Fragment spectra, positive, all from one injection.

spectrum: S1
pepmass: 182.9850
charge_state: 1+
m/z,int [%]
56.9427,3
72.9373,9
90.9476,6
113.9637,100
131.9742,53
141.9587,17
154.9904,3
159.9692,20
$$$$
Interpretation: Likely inorganic or metal-containing ion. Elutes at 386 s.

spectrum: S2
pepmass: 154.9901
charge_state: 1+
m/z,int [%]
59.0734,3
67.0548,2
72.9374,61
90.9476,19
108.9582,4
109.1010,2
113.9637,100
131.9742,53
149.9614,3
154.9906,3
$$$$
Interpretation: Likely inorganic or metal-containing ion. Elutes at 386 s.

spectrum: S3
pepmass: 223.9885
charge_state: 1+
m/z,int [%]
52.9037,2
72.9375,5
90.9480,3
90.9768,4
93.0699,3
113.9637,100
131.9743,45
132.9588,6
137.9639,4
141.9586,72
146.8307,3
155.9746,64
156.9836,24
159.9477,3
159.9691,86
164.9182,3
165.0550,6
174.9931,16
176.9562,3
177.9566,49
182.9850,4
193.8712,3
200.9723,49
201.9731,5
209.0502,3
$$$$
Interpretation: Likely inorganic or metal-containing ion. Elutes at 387 s.

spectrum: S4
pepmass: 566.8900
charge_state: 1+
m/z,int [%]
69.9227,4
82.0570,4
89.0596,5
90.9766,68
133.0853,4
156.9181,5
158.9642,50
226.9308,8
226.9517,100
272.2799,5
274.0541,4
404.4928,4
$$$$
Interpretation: Likely inorganic or metal-containing ion. Elutes at 388 s.

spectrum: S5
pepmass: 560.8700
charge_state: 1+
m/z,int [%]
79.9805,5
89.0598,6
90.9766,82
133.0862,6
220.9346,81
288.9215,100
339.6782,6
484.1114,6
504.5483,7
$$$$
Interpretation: Likely inorganic or metal-containing ion. Elutes at 389 s.

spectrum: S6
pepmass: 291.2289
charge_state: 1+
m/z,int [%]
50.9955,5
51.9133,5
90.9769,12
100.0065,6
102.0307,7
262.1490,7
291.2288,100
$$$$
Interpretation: Ion formula C17H32NaO2+; adduct and structure open. Another ion of the same compound would help confirm this. Elutes at 390 s.

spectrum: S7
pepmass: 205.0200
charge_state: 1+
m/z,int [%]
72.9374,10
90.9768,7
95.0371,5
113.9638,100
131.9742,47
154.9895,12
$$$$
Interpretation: Likely inorganic or metal-containing ion. Elutes at 392 s.

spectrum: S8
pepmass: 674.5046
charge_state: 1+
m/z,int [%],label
57.0704,22,C4H9+
71.0859,13,C5H11+
73.0286,6,C3H5O2+
73.0651,4,C4H9O+
85.1014,19,C6H13+
87.0442,5,C4H7O2+
89.0598,100,C4H9O2+
90.9765,5,
91.9247,4,
117.0911,6,C6H13O2+
122.0496,4,
133.0859,48,C6H13O3+
177.1119,14,C8H17O4+
182.9496,3,
354.2938,5,
440.8129,4,
567.5914,4,
634.2834,4,
$$$$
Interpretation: Tentatively CCCCCCCCCCCOCCOCCOCCOCCOCCOCCOCCOCCOCCOCCOCCO or a related isomer (C33H68O12, [M+NH4]+). Likely class: Organooxygen compounds. Elutes at 392 s.
Structure candidates for C33H68O12 [M+NH4]+, most likely first: CCCCCCCCCCCOCCOCCOCCOCCOCCOCCOCCOCCOCCOCCOCCO (0.65); not listed (0.35)

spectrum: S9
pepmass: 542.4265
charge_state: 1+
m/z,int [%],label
57.0704,22,C4H9+
64.9778,3,
68.0194,3,
71.0857,20,C5H11+
73.0650,5,C4H9O+
85.1012,21,C6H13+
89.0597,100,C4H9O2+
97.1012,3,
110.0190,4,
133.0859,45,C6H13O3+
154.0826,3,
177.1116,14,C8H17O4+
198.1461,3,
215.0960,3,
233.9064,3,
243.2308,4,C15H31O2+
364.3852,3,
$$$$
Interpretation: Tentatively CCCCCCCCCCCOCCOCCOCCOCCOCCOCCOCCOCCO or a related isomer (C27H56O9, [M+NH4]+). Likely class: Organooxygen compounds. Elutes at 393 s.
Structure candidates for C27H56O9 [M+NH4]+, most likely first: CCCCCCCCCCCOCCOCCOCCOCCOCCOCCOCCOCCO (0.60); not listed (0.40)

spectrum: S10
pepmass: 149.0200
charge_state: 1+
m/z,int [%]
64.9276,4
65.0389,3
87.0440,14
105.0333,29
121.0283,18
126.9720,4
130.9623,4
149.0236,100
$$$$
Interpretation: Not annotated. Elutes at 393 s.

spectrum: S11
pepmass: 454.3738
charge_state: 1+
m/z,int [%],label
57.0705,23,C4H9+
64.0699,2,
71.0857,21,C5H11+
85.1014,22,C6H13+
89.0598,100,C4H9O2+
107.0695,3,
133.0859,37,C6H13O3+
172.1618,3,
177.1123,17,C8H17O4+
177.8068,3,
185.8262,3,
243.2304,4,
283.1751,6,C12H27O7+
413.2669,6,
437.3472,12,C23H49O7+ (loss of NH3)
$$$$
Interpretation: Tentatively CCCCCCCCCCCOCCOCCOCCOCCOCCOCCO or a related isomer (C23H48O7, [M+NH4]+). Likely class: Organooxygen compounds. Elutes at 396 s.
Structure candidates for C23H48O7 [M+NH4]+, most likely first: CCCCCCCCCCCOCCOCCOCCOCCOCCOCCO (0.67); not listed (0.33)

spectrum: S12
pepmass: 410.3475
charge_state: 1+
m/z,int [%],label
57.0704,24,C4H9+
71.0857,21,C5H11+
73.0652,4,C4H9O+
85.1014,25,C6H13+
89.0347,3,
89.0597,100,
90.9765,5,
97.1012,4,C7H13+
133.0859,49,
151.0966,3,
177.1127,6,
239.1494,22,C10H23O6+
243.2340,4,
393.3214,20,C21H45O6+ (loss of NH3)
$$$$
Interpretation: Tentatively 2-[2-[2-[2-(2-undecoxyethoxy)ethoxy]ethoxy]ethoxy]ethanol, CCCCCCCCCCCOCCOCCOCCOCCOCCO or a related isomer (C21H44O6, [M+NH4]+). Likely class: Organooxygen compounds. Elutes at 396 s.
Structure candidates for C21H44O6 [M+NH4]+, most likely first: 2-[2-[2-[2-(2-undecoxyethoxy)ethoxy]ethoxy]ethoxy]ethanol, CCCCCCCCCCCOCCOCCOCCOCCOCCO (0.58); CC(C)CCCCCCCCOCCOCCOCCOCCOCCO (0.06); CCCCCCCC(C)CCOCCOCCOCCOCCOCCO (0.05); CCC(C)CCCCCCCOCCOCCOCCOCCOCCO (0.05); not listed (0.26)

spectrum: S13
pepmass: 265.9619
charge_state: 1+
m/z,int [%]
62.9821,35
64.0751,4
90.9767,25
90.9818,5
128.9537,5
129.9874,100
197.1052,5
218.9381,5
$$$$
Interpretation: Likely inorganic or metal-containing ion. Elutes at 397 s.

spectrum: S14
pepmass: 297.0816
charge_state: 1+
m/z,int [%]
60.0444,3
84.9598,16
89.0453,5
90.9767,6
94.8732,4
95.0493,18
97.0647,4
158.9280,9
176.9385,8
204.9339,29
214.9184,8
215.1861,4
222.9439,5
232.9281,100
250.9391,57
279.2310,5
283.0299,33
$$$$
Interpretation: Reads as iron adduct ion (FeC10H25O4S+). Elutes at 398 s.

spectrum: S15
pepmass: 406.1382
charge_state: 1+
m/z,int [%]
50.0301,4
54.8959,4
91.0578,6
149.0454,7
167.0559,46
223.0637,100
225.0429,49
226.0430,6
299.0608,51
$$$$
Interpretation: Likely siloxane background ion. Elutes at 398 s.

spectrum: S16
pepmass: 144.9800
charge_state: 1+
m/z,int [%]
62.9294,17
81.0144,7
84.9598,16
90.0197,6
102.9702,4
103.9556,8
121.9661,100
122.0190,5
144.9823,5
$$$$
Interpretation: Likely inorganic or metal-containing ion. Elutes at 400 s.

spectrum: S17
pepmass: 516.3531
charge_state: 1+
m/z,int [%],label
57.0704,9,C4H9+
71.0857,24,C5H11+
73.8999,6,
85.1010,5,C6H13+
87.0441,53,C4H7O2+
89.0597,33,
90.9767,7,
103.0390,100,C4H7O3+
107.9677,7,
121.0648,26,C8H9O+
131.0701,35,C6H11O3+
133.0856,12,
135.0803,23,C9H11O+
165.0905,27,C10H13O2+
175.0968,7,C8H15O4+
179.1067,8,C11H15O2+
226.9510,12,
241.1437,28,C13H21O4+
291.2314,11,C19H31O2+
373.1868,14,C18H29O8+
473.5284,7,
$$$$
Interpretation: Tentatively CCCCCCCCCc1ccc(OCCOCCOCCOCCOCCOCC(=O)O)cc1 or a related isomer (C27H46O8, [M+NH4]+). Elutes at 401 s.
Structure candidates for C27H46O8 [M+NH4]+, most likely first: CCCCCCCCCc1ccc(OCCOCCOCCOCCOCCOCC(=O)O)cc1 (0.34); CCCCCCC(C)(C)c1ccc(OCCOCCOCCOCCOCCOCC(=O)O)cc1 (in silico) (0.03); not listed (0.63)

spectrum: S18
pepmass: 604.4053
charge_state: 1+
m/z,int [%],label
57.0703,7,C4H9+
71.0858,11,C5H11+
85.1012,7,C6H13+
87.0440,51,C4H7O2+
89.0598,24,C4H9O2+
103.0389,100,C4H7O3+
121.0641,8,C8H9O+
131.0703,10,C6H11O3+
133.0860,8,C6H13O3+
135.0802,6,C9H11O+
147.0656,6,C6H11O4+
165.0912,8,C10H13O2+
175.0968,6,C8H15O4+
179.1663,5,
246.0186,5,
247.2047,8,C17H27O+
291.2324,22,C19H31O2+
393.2078,6,
397.9589,5,
483.2347,5,
499.1501,5,
$$$$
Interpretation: Tentatively CCCCCCCCCc1ccc(OCCOCCOCCOCCOCCOCCOCCOCC(=O)O)cc1 or a related isomer (C31H54O10, [M+NH4]+). Likely class: Phenol ethers. Elutes at 403 s.
Structure candidates for C31H54O10 [M+NH4]+, most likely first: CCCCCCCCCc1ccc(OCCOCCOCCOCCOCCOCCOCCOCC(=O)O)cc1 (0.39); CCC(C)CCC(CC)c1ccc(OCCOCCOCCOCCOCCOCCOCCOCC(=O)O)cc1 (0.05); CCCCCCC(C)(C)c1ccc(OCCOCCOCCOCCOCCOCCOCCOCC(=O)O)cc1 (in silico) (0.03); not listed (0.53)

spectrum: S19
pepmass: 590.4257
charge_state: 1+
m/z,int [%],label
57.0704,8,C4H9+
64.9776,6,
71.0857,34,C5H11+
85.1012,10,C6H13+
87.0442,8,C4H7O2+
89.0597,100,
121.0647,15,C8H9O+
133.0861,63,
142.0601,8,
165.0907,9,C10H13O2+
177.1114,8,
247.2062,25,C17H27O+
291.2331,22,C19H31O2+
338.9677,7,
459.8641,7,
514.2173,7,
582.3037,9,
$$$$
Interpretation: Tentatively CCCCCCCCCc1ccc(OCCOCCOCCOCCOCCOCCOCCOCCO)cc1 or a related isomer (C31H56O9, [M+NH4]+). Elutes at 404 s.
Structure candidates for C31H56O9 [M+NH4]+, most likely first: CCCCCCCCCc1ccc(OCCOCCOCCOCCOCCOCCOCCOCCO)cc1 (0.42); CCCCCCC(C)(C)c1ccc(OCCOCCOCCOCCOCCOCCOCCOCCO)cc1 (0.07); CCC(C)CCC(CC)c1ccc(OCCOCCOCCOCCOCCOCCOCCOCCO)cc1 (0.03); not listed (0.48)

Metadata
Instrument: Q Exactive
Preparation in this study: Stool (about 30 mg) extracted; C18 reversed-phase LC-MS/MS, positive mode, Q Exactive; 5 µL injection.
Run type: standard
Material: standard mix
Method: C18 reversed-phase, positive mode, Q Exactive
Project: SEED - Hyperbaric
